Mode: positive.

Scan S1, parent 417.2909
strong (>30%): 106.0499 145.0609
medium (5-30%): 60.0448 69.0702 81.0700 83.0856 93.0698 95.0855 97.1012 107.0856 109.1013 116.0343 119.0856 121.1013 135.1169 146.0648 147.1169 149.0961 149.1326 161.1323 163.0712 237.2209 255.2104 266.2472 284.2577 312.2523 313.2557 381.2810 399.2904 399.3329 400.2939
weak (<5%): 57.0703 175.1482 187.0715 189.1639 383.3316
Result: Small ions: 161.1323 C12H17+, 149.1326 C11H17+, 147.1169 C11H15+, 135.1169 C10H15+, 121.1013 C9H13+, 119.0856 C9H11+, 116.0343 C4H6NO3+, 109.1013 C8H13+, 107.0856 C8H11+, 106.0499 C3H8NO3+, 97.1012 C7H13+, 95.0855 C7H11+, 93.0698 C7H9+, 83.0856 C6H11+, 81.0700 C6H9+, 69.0702 C5H9+, 60.0448 C2H6NO+. No confident formula. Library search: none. RT 5.1 min.

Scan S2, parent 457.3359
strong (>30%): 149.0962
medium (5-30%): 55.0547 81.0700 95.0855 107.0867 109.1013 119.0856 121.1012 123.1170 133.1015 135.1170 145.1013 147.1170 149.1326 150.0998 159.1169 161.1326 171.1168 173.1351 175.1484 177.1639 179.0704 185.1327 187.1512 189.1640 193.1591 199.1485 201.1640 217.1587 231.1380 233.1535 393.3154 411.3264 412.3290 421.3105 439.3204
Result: Small ions: 171.1168 C13H15+, 161.1326 C12H17+, 159.1169 C12H15+, 149.1326 C11H17+, 147.1170 C11H15+, 145.1013 C11H13+, 135.1170 C10H15+, 133.1015 C10H13+, 123.1170 C9H15+, 121.1012 C9H13+, 119.0856 C9H11+, 109.1013 C8H13+, 95.0855 C7H11+, 81.0700 C6H9+, 55.0547 C4H7+. No confident formula. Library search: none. RT 5.2 min.

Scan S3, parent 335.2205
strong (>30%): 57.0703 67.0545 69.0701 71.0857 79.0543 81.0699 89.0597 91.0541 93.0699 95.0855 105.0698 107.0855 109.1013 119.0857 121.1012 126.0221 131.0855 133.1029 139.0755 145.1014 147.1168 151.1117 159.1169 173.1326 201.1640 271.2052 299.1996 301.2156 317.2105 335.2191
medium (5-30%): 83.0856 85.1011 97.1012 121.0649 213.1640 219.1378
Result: Neutral losses: H2O to 317.2105, 2 H2O to 299.1996, CH2O2 + H2O to 271.2052. Small ions: 173.1326 C13H17+, 159.1169 C12H15+, 147.1168 C11H15+, 145.1014 C11H13+, 131.0855 C10H11+, 121.1012 C9H13+, 119.0857 C9H11+, 109.1013 C8H13+, 107.0855 C8H11+, 105.0698 C8H9+, 97.1012 C7H13+, 95.0855 C7H11+, 93.0699 C7H9+, 91.0541 C7H7+, 89.0597 C4H9O2+, 85.1011 C6H13+, 83.0856 C6H11+, 81.0699 C6H9+, 79.0543 C6H7+, 71.0857 C5H11+, 69.0701 C5H9+, 67.0545 C5H7+, 57.0703 C4H9+. No confident formula. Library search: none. RT 5.1 min.

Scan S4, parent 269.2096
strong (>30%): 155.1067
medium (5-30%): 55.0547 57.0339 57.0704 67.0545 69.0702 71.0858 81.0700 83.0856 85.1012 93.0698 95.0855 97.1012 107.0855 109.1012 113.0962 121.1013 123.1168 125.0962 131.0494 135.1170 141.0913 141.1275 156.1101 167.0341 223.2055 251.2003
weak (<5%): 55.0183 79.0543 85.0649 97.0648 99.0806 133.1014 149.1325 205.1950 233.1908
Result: Tentatively the lipid FA 16:2;O (C16H28O3, [M+H]+). RT 5.2 min.
Annotated peaks: 55.0183: C3H3O+; 55.0547: C4H7+; 57.0339: C3H5O+; 57.0704: C4H9+; 67.0545: C5H7+; 69.0702: C5H9+; 71.0858: C5H11+; 79.0543: C6H7+; 81.0700: C6H9+; 83.0856: C6H11+; 85.0649: C5H9O+; 85.1012: C6H13+; 93.0698: C7H9+; 95.0855: C7H11+; 97.1012: C7H13+; 99.0806: C6H11O+; 107.0855: C8H11+; 109.1012: C8H13+; 113.0962: C7H13O+; 121.1013: C9H13+; 123.1168: C9H15+; 125.0962: C8H13O+; 133.1014: C10H13+; 135.1170: C10H15+; 141.0913: C8H13O2+; 141.1275: C9H17O+; 149.1325: C11H17+; 155.1067: C9H15O2+; 205.1950: C15H25+; 223.2055: C15H27O+; 251.2003: C16H27O2+

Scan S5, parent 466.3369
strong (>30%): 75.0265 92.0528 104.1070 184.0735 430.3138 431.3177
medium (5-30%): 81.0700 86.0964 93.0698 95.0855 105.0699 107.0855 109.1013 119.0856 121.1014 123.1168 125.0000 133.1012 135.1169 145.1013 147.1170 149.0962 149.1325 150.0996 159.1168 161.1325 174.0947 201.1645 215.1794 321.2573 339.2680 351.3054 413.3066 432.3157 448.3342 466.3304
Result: Small ions: 161.1325 C12H17+, 159.1168 C12H15+, 149.1325 C11H17+, 147.1170 C11H15+, 145.1013 C11H13+, 135.1169 C10H15+, 133.1012 C10H13+, 123.1168 C9H15+, 121.1014 C9H13+, 119.0856 C9H11+, 109.1013 C8H13+, 107.0855 C8H11+, 105.0699 C8H9+, 104.1070 C5H14NO+, 95.0855 C7H11+, 93.0698 C7H9+, 86.0964 C5H12N+, 81.0700 C6H9+. No confident formula. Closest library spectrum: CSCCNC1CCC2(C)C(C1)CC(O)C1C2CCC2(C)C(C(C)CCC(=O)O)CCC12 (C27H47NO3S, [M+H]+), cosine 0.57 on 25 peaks; too weak to name it. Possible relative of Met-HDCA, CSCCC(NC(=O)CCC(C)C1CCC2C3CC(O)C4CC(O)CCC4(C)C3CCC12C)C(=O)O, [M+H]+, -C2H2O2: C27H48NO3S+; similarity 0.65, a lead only. RT 5.1 min.

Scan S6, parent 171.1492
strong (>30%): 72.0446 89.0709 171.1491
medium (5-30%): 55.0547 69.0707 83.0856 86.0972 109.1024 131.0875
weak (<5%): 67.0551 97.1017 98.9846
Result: C9H19N2O+; most likely C9H18N2O as [M+H]+. No structure assigned. RT 5.2 min.
Annotated peaks: 55.0547: C4H7+; 67.0551: C5H7+; 69.0707: C5H9+; 72.0446: C3H6NO+; 83.0856: C6H11+; 86.0972: C5H12N+; 89.0709: C3H9N2O+; 171.1491: precursor
Possible structures for C9H18N2O [M+H]+ (probability): 3-Cyclohexyl-1,1-dimethylurea, CN(C)C(=O)NC1CCCCC1, p=16%; other, p=84%

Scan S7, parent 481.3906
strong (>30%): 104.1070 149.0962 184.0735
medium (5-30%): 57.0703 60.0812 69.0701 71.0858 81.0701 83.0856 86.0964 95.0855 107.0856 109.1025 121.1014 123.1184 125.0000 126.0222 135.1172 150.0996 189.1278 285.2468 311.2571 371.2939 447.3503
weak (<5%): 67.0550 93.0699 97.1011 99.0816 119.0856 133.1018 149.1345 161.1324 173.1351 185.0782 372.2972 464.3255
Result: Small ions: 135.1172 C10H15+, 121.1014 C9H13+, 107.0856 C8H11+, 104.1070 C5H14NO+, 95.0855 C7H11+, 86.0964 C5H12N+, 83.0856 C6H11+, 81.0701 C6H9+, 71.0858 C5H11+, 69.0701 C5H9+, 60.0812 C3H10N+, 57.0703 C4H9+. No confident formula. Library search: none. RT 5.2 min.

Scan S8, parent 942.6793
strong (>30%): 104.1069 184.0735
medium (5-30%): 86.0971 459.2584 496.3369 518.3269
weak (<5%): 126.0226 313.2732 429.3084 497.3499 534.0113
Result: Small ions: 104.1069 C5H14NO+, 86.0971 C5H12N+. No confident formula. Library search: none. RT 5.2 min.

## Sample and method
Species: Mus musculus
Instrument: Q-Exactive
Preparation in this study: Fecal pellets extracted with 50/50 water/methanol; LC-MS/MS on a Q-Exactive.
Setting: In chamber
Genotype: LDLR knockout
Material: feces
Treatment: intermittent hypoxia (IHH)
Cage: 6
Time: collection 12
Dose: 6 weeks
Medium: high-fat diet
Latitude and longitude as deposited: 32.84 N, 117.26 W
Extract: 50/50 water/methanol
Data set: Mouse Fecal Metabolites
MassIVE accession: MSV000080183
